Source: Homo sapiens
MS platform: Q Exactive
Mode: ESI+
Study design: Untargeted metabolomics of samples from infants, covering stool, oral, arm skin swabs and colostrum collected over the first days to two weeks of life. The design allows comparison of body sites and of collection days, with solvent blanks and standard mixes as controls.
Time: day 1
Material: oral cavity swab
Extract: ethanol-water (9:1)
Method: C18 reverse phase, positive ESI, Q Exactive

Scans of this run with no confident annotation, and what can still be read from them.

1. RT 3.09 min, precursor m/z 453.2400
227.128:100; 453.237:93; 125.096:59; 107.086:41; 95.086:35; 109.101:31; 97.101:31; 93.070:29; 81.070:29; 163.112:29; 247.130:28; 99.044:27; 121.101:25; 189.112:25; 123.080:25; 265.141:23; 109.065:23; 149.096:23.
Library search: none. No formula scored well. Small ions: 109.101 C8H13+, 107.086 C8H11+, 97.101 C7H13+, 95.086 C7H11+, 93.070 C7H9+, 81.070 C6H9+.

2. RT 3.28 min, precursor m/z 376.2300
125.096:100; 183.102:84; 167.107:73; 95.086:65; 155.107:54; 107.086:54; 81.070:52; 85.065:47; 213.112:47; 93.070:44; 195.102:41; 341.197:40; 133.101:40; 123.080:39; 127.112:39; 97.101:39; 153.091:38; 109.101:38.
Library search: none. Ranked ion formulas (unconfirmed): C18H34NO7+ 0.32. Small ions: 109.101 C8H13+, 107.086 C8H11+, 97.101 C7H13+, 95.086 C7H11+, 93.070 C7H9+, 81.070 C6H9+.

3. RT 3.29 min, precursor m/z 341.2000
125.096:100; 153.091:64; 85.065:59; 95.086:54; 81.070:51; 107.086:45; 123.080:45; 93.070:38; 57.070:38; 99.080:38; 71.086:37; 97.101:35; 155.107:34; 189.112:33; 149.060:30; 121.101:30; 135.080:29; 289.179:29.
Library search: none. Ranked ion formulas (unconfirmed): C16H29N4O2S+ 0.11. Small ions: 107.086 C8H11+, 97.101 C7H13+, 95.086 C7H11+, 93.070 C7H9+, 81.070 C6H9+, 71.086 C5H11+, 57.070 C4H9+.

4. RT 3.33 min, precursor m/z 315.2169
149.060:100 = C9H9O2+; 279.195:65 = C17H27O3+ loss of 2 H2O; 95.086:43 = C7H11+; 81.070:37 = C6H9+; 123.080:36; 99.080:27 = C6H11O+; 125.096:24; 71.086:24 = C5H11+; 141.091:21 = C8H13O2+; 67.055:21 = C5H7+; 109.101:21 = C8H13+; 97.101:19 = C7H13+; 187.097:19 = C9H15O4+; 105.034:18 = C7H5O+; 107.086:17 = C8H11+; 121.101:15; 93.070:15 = C7H9+; 83.086:15 = C6H11+.
C17H31O5+; most likely C17H30O5 as [M+H]+. No structure assigned.

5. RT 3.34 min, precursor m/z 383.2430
383.243:100 = precursor; 123.080:80; 95.086:70 = C7H11+; 291.195:62 = C18H27O3+ loss of C3H8O3; 365.232:62 = C21H33O5+ loss of H2O; 81.070:61 = C6H9+; 107.086:56 = C8H11+; 193.122:55 = C12H17O2+; 125.096:50; 93.070:49 = C7H9+; 109.101:41 = C8H13+; 99.080:39 = C6H11O+; 121.101:37; 67.055:34 = C5H7+; 151.112:34 = C10H15O+; 347.223:34 = C21H31O4+ loss of 2 H2O; 97.065:33 = C6H9O+; 141.091:33 = C8H13O2+.
C21H35O6+; most likely C21H34O6 as [M+H]+. No structure assigned. This scan alone may not settle the call.

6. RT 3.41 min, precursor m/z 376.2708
277.216:100 = C18H29O2+ loss of CH9NO4; 173.117:87 = C9H17O3+; 95.086:86 = C7H11+; 109.101:85 = C8H13+; 125.096:79; 107.085:75 = C8H11+; 81.070:67 = C6H9+; 93.070:66 = C7H9+; 121.101:66; 155.107:65 = C9H15O2+; 99.080:63 = C6H11O+; 295.226:58 = C18H31O3+ loss of CH7NO3; 294.214:54; 119.085:53 = C9H11+; 67.055:50 = C5H7+; 71.086:47 = C5H11+; 151.112:46 = C10H15O+; 137.096:44 = C9H13O+.
C19H38NO6+; most likely C19H34O6 as [M+NH4]+. No structure assigned. This scan alone may not settle the call.

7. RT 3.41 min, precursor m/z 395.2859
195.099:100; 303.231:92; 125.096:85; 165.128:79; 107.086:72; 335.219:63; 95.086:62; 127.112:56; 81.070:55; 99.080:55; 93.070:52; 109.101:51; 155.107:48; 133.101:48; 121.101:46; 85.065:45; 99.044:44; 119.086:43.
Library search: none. No formula scored well. Small ions: 119.086 C9H11+, 109.101 C8H13+, 107.086 C8H11+, 95.086 C7H11+, 93.070 C7H9+, 81.070 C6H9+.

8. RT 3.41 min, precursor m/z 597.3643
597.365:100 = precursor; 125.096:43; 107.086:29 = C8H11+; 93.070:28 = C7H9+; 123.081:27; 95.086:26 = C7H11+; 109.101:26 = C8H13+; 99.044:25 = C5H7O2+; 153.091:24 = C9H13O2+; 81.070:24 = C6H9+; 121.101:22; 95.049:21 = C6H7O+; 111.080:20 = C7H11O+; 109.065:20 = C7H9O+; 163.112:19 = C11H15O+; 133.101:19; 119.085:19 = C9H11+; 149.096:18 = C10H13O+.
Tentative composition C32H53O10+. Another ion of the same compound would help confirm this.

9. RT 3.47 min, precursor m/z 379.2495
209.117:100 = C12H17O3+; 379.248:49 = precursor; 95.085:39 = C7H11+; 107.085:38 = C8H11+; 127.112:33 = C8H15O+; 81.070:33 = C6H9+; 125.096:32; 109.101:32 = C8H13+; 183.138:30 = C11H19O2+; 93.070:30 = C7H9+; 125.060:29 = C7H9O2+; 99.044:28 = C5H7O2+; 343.216:27; 121.101:27; 71.049:25 = C4H7O+; 99.080:25 = C6H11O+; 133.101:25; 201.148:25 = C11H21O3+.
C22H35O5+; most likely C22H34O5 as [M+H]+. No structure assigned.

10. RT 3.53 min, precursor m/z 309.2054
291.195:100 = C18H27O3+ loss of H2O; 193.122:49 = C12H17O2+; 309.204:46 = precursor; 95.086:35 = C7H11+; 81.070:29 = C6H9+; 273.184:28 = C18H25O2+ loss of 2 H2O; 67.055:27 = C5H7+; 93.070:26 = C7H9+; 113.060:26 = C6H9O2+; 107.085:25 = C8H11+; 99.080:24 = C6H11O+; 165.091:22 = C10H13O2+; 292.198:21; 109.101:21 = C8H13+; 123.080:20; 151.112:20 = C10H15O+; 135.080:19; 71.086:19 = C5H11+.
Tentatively the lipid FA 18:4;O2 (C18H28O4, [M+H]+).

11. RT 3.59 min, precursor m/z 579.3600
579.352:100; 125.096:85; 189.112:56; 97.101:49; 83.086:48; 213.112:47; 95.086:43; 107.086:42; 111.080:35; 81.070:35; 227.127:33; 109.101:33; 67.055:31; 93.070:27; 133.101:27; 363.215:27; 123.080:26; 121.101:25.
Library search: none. No formula scored well. Small ions: 109.101 C8H13+, 107.086 C8H11+, 97.101 C7H13+, 95.086 C7H11+, 93.070 C7H9+, 83.086 C6H11+, 81.070 C6H9+, 67.055 C5H7+.

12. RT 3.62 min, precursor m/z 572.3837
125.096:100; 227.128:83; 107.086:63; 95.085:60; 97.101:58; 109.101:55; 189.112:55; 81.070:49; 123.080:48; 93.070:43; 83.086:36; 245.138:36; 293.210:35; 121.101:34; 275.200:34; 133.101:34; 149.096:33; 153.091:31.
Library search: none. No formula scored well. Small ions: 109.101 C8H13+, 107.086 C8H11+, 97.101 C7H13+, 95.085 C7H11+, 93.070 C7H9+, 83.086 C6H11+, 81.070 C6H9+.

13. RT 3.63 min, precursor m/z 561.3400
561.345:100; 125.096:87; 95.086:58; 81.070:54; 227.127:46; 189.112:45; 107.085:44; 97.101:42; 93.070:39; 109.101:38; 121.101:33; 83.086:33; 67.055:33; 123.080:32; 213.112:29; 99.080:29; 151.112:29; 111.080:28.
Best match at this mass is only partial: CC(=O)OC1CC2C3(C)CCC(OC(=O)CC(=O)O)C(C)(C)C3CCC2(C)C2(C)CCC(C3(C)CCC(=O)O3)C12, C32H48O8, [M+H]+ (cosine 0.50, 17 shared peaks). Ranked ion formulas (unconfirmed): C32H49O8+ 0.30. Small ions: 109.101 C8H13+, 107.085 C8H11+, 97.101 C7H13+, 95.086 C7H11+, 93.070 C7H9+, 83.086 C6H11+, 81.070 C6H9+, 67.055 C5H7+.

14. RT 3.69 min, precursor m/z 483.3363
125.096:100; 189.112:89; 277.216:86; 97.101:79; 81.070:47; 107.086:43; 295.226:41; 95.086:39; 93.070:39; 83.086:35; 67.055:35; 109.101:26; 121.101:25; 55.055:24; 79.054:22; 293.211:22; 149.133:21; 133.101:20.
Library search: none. No formula scored well. Small ions: 149.133 C11H17+, 109.101 C8H13+, 107.086 C8H11+, 97.101 C7H13+, 95.086 C7H11+, 93.070 C7H9+, 83.086 C6H11+, 81.070 C6H9+, 79.054 C6H7+, 67.055 C5H7+, 55.055 C4H7+.

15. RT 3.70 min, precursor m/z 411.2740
411.274:100 = precursor; 95.086:73 = C7H11+; 209.117:64 = C12H17O3+; 81.070:59 = C6H9+; 107.085:57 = C8H11+; 125.096:55; 99.044:53 = C5H7O2+; 93.070:53 = C7H9+; 109.101:51 = C8H13+; 69.070:47 = C5H9+; 123.080:43; 99.081:39 = C6H11O+; 97.101:38 = C7H13+; 109.065:37 = C7H9O+; 121.101:37; 163.112:36 = C11H15O+; 377.231:33 = C22H33O5+ loss of CH6O; 83.086:33 = C6H11+.
C23H39O6+; most likely C23H38O6 as [M+H]+. No structure assigned.

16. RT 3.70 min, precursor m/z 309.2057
99.080:100 = C6H11O+; 71.086:89 = C5H11+; 291.195:70 = C18H27O3+ loss of H2O; 193.122:67 = C12H17O2+; 175.112:40 = C12H15O+; 151.112:39 = C10H15O+; 245.190:32 = C17H25O+ loss of CH2O2 + H2O; 85.065:29 = C5H9O+; 95.049:27 = C6H7O+; 179.107:27 = C11H15O2+; 273.185:25 = C18H25O2+ loss of 2 H2O; 95.086:22 = C7H11+; 123.080:21; 57.070:20 = C4H9+; 107.049:18 = C7H7O+; 207.138:18 = C13H19O2+; 107.085:17 = C8H11+; 292.198:16.
Tentatively the lipid FA 18:4;O2 (C18H28O4, [M+H]+).

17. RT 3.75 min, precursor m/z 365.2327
193.122:100 = C12H17O2+; 365.232:21 = precursor; 237.110:17; 194.126:13; 249.110:10; 71.086:9 = C5H11+; 195.099:8; 291.195:7 = C18H27O3+ loss of C3H6O2; 165.091:6 = C10H13O2+; 99.080:6 = C6H11O+; 249.146:6; 81.070:5 = C6H9+; 109.101:4 = C8H13+; 93.070:4; 67.055:3; 107.086:3; 179.106:3; 125.096:3.
Tentative composition C21H33O5+. This scan alone may not settle the call.

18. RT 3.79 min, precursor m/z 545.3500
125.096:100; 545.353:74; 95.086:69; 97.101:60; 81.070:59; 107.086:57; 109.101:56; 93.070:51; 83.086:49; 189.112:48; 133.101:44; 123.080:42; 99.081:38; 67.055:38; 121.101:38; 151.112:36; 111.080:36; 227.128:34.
Tentative composition C28H50NO9+. The selected precursor is its M+1 isotope peak.

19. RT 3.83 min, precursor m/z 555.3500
125.096:100; 107.086:74 = C8H11+; 109.101:66 = C8H13+; 95.086:60 = C7H11+; 81.070:56 = C6H9+; 97.101:55 = C7H13+; 93.070:54 = C7H9+; 293.211:50 = C18H29O3+; 123.080:46; 227.128:45 = C12H19O4+; 127.112:43 = C8H15O+; 133.101:42; 143.107:42 = C8H15O2+; 121.101:41; 189.112:40 = C9H17O4+; 149.096:38 = C10H13O+; 99.080:38 = C6H11O+; 95.049:37 = C6H7O+.
Tentative composition C30H51O9+. Another ion of the same compound would help confirm this.

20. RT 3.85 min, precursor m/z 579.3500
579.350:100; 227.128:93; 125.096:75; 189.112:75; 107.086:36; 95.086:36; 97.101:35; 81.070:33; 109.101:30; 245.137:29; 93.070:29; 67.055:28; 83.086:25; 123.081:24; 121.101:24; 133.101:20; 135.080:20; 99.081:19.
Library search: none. Ranked ion formulas (unconfirmed): C32H51O9+ 0.16. Small ions: 109.101 C8H13+, 107.086 C8H11+, 97.101 C7H13+, 95.086 C7H11+, 93.070 C7H9+, 83.086 C6H11+, 81.070 C6H9+, 67.055 C5H7+.

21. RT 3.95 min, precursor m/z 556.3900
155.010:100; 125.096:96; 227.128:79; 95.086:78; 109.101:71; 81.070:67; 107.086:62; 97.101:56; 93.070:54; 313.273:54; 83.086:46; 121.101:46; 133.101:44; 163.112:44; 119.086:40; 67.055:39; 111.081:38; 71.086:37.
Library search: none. No formula scored well. Small ions: 119.086 C9H11+, 109.101 C8H13+, 107.086 C8H11+, 97.101 C7H13+, 95.086 C7H11+, 93.070 C7H9+, 83.086 C6H11+, 81.070 C6H9+, 71.086 C5H11+, 67.055 C5H7+.

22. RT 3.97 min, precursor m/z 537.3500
125.096:100; 107.086:82 = C8H11+; 109.101:78 = C8H13+; 81.070:74 = C6H9+; 95.086:64 = C7H11+; 93.070:55 = C7H9+; 97.101:55 = C7H13+; 127.112:54 = C8H15O+; 275.200:52 = C18H27O2+; 123.080:52; 121.101:51; 149.096:51 = C10H13O+; 133.101:48; 119.086:44 = C9H11+; 163.112:44 = C11H15O+; 143.106:42 = C8H15O2+; 109.065:41 = C7H9O+; 55.055:39 = C4H7+.
Tentative composition C29H49N2O7+. Another ion of the same compound would help confirm this.

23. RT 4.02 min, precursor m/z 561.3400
227.128:100 = C12H19O4+; 125.096:90; 561.341:68 = precursor; 245.138:64 = C12H21O5+; 189.112:59 = C9H17O4+; 97.101:57 = C7H13+; 81.070:49 = C6H9+; 109.101:48 = C8H13+; 95.086:47 = C7H11+; 67.055:41 = C5H7+; 83.086:37 = C6H11+; 107.086:35 = C8H11+; 121.101:32; 149.060:32 = C9H9O2+; 99.080:30 = C6H11O+; 151.112:29 = C10H15O+; 93.070:28 = C7H9+; 71.086:27 = C5H11+.
C30H50NaO8+; most likely C30H50O8 as [M+Na]+. No structure assigned. This scan alone may not settle the call.

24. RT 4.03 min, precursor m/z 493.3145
493.319:100 = precursor; 95.086:39 = C7H11+; 125.096:35; 335.219:34; 109.101:31 = C8H13+; 107.086:30 = C8H11+; 81.070:29 = C6H9+; 121.101:23; 189.112:23 = C9H17O4+; 133.101:22; 93.070:22 = C7H9+; 123.080:19; 99.080:18 = C6H11O+; 97.101:17 = C7H13+; 83.086:17 = C6H11+; 127.112:17 = C8H15O+; 109.065:17 = C7H9O+; 67.055:16 = C5H7+.
Tentative composition C28H45O7+. Another ion of the same compound would help confirm this.

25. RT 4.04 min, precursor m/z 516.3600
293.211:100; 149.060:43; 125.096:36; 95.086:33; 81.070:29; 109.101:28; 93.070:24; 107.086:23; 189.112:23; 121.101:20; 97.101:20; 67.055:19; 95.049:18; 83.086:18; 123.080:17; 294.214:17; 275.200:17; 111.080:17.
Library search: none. No formula scored well. Small ions: 109.101 C8H13+, 107.086 C8H11+, 97.101 C7H13+, 95.086 C7H11+, 93.070 C7H9+, 83.086 C6H11+, 81.070 C6H9+, 67.055 C5H7+.
